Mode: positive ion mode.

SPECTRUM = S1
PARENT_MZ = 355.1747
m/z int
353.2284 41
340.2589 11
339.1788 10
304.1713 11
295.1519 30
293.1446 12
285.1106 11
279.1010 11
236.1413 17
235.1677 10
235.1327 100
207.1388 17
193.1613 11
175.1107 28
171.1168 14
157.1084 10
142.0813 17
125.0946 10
Losses from the precursor: C2H4O2 to 295.1519, C6H12O6 to 175.1107. By mass alone: 171.1168 C13H15+. No formula scored well. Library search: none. RT 4.3 min.

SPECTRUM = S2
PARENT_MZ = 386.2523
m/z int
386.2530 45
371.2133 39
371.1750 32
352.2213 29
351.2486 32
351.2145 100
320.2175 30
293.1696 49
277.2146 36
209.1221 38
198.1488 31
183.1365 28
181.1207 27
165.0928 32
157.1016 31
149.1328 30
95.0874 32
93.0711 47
Losses from the precursor: H2O + NH3 to 351.2145. By mass alone: 157.1016 C12H13+, 149.1328 C11H17+. No formula scored well. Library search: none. RT 4.1 min.

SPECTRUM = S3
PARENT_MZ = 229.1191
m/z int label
229.1154 36
221.0754 7
217.0800 7
212.0968 13
211.0953 37
210.0646 8
183.1126 10 C9H15N2O2+ loss of CH2O2
175.1212 9
167.0461 7 C7H7N2O3+ loss of C3H10O
149.0893 7
149.0593 100 C9H9O2+ loss of CH8N2O2
124.1234 8
118.0853 16 C5H12NO2+ loss of C5H5NO2
107.0858 8 C8H11+ loss of C2H6N2O4
105.0316 23
86.0975 16
84.0441 8 C4H6NO+ loss of C6H11NO3
83.0339 9
Tentative composition C10H17N2O4+. This scan alone may not settle the call. Confidence 0.83. RT 1.3 min.

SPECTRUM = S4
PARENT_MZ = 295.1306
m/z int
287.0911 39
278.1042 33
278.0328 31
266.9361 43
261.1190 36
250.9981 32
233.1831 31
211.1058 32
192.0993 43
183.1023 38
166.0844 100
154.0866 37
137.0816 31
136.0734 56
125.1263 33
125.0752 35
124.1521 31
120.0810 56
Tentative composition C14H19N2O5+. RT 1.9 min.

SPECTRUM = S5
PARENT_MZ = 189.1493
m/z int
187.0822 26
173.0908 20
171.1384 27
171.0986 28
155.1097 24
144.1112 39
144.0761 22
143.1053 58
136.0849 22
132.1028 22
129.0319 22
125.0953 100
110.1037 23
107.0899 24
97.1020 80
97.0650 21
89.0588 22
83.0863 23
Ion C10H21O3+, likely [M+H]+ of C10H20O3; structure open. RT 4.0 min.

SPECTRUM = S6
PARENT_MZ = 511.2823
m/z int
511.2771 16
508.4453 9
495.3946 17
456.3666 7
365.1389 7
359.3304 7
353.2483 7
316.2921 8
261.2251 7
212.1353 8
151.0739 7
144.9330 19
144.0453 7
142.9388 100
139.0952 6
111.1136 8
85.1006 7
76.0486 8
By mass alone: 85.1006 C6H13+. No formula scored well. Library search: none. RT 9.0 min.

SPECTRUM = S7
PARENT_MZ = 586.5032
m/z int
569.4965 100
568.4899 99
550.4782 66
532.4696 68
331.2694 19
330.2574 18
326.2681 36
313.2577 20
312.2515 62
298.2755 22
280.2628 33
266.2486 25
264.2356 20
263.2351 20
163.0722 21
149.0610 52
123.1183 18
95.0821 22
Losses from the precursor: H2O to 568.4899, 3 H2O to 532.4696. No formula scored well. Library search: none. RT 7.9 min.

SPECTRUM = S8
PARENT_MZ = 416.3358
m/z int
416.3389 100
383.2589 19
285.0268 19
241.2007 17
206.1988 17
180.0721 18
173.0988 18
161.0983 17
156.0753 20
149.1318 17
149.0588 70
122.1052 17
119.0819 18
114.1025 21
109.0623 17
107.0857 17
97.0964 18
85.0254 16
By mass alone: 149.1318 C11H17+, 107.0857 C8H11+. No formula scored well. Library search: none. RT 5.6 min.

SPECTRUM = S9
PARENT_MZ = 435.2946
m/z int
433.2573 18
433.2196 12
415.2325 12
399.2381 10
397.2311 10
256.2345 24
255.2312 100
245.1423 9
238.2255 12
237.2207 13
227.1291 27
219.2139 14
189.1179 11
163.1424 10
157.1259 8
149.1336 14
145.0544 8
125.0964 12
Losses from the precursor: C6H12O6 to 255.2312. By mass alone: 125.0964 C8H13O+. No formula scored well. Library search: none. RT 4.6 min.

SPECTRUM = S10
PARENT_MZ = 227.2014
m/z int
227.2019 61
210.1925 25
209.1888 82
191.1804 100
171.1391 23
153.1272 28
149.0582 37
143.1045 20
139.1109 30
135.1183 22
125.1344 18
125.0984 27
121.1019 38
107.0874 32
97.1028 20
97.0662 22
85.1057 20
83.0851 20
The ion is C14H27O2+. Much of the strong signal is not assigned to this ion. RT 6.6 min.

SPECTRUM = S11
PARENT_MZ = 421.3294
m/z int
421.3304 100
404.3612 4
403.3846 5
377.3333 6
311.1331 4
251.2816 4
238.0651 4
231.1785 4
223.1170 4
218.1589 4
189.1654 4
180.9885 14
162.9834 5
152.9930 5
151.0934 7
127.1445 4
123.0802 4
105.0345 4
No formula scored well. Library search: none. RT 8.7 min.

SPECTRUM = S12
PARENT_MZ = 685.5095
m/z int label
685.5094 100 precursor
671.4867 6
505.3456 7
503.3055 20 C22H47O12+ loss of C13H26
421.3461 7
397.2424 7 C18H37O9+
315.2911 16 C19H39O3+
309.1866 11 C21H25O2+
271.2631 10 C17H35O2+
265.1641 13 C12H25O6+
221.1381 14 C10H21O5+
177.1131 20 C8H17O4+
134.0904 8
133.0867 41 C6H13O3+
117.0894 9
113.1323 6 C8H17+
89.0602 15 C4H9O2+
85.1007 7 C6H13+
Tentative composition C35H73O12+. Confidence 0.57. RT 6.7 min.
Possible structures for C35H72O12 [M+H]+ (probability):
- 19% CCCCCCCCCCCCCOCCOCCOCCOCCOCCOCCOCCOCCOCCOCCOCCO
- 3% CC(C)CCCCCCCCCCOCCOCCOCCOCCOCCOCCOCCOCCOCCOCCOCCO
- 78% other

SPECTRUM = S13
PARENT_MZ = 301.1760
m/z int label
285.1704 16
284.1672 22
283.1638 100 C14H23N2O4+ loss of H2O
282.1803 61
267.1595 49
266.1390 32 C14H20NO4+ loss of H2O + NH3
265.1483 10
238.1447 11 C13H20NO3+ loss of CH5NO2
209.1180 21 C12H17O3+ loss of C2H8N2O2
183.1019 12 C10H15O3+ loss of C4H10N2O2
158.0918 14
155.1066 97 C9H15O2+ loss of C5H10N2O3
147.0772 58 C5H11N2O3+ loss of C9H14O2
137.0941 12
132.0281 13 C4H6NO4+ loss of C10H19NO
130.0493 55 C5H8NO3+ loss of C9H17NO2
129.0659 16 C5H9N2O2+ loss of C9H16O3
95.0853 14 C7H11+
Ion C14H25N2O5+, likely [M+H]+ of C14H24N2O5; structure open. Class: Carboxylic acids and derivatives. Confidence 0.77. RT 3.1 min.

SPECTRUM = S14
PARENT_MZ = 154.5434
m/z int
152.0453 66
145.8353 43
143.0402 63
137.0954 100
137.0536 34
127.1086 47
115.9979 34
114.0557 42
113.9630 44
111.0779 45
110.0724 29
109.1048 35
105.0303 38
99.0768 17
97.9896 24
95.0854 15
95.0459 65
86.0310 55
No formula scored well. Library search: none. RT 1.2 min.

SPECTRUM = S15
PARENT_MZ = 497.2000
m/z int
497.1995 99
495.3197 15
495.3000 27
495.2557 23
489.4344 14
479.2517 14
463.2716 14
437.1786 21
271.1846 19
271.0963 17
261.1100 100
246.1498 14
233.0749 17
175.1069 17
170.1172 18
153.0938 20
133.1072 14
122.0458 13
Losses from the precursor: C2H4O2 to 437.1786. No formula scored well. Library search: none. RT 4.4 min.

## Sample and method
Organism or sample type: Homo sapiens
Acquired on: maXis
Preparation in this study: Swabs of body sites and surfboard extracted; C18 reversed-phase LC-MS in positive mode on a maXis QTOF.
Sample metadata: material: skin swab: Ear; method: C18 reversed phase, positive mode, maXis
Data set: Surferbiome Ireland
Repository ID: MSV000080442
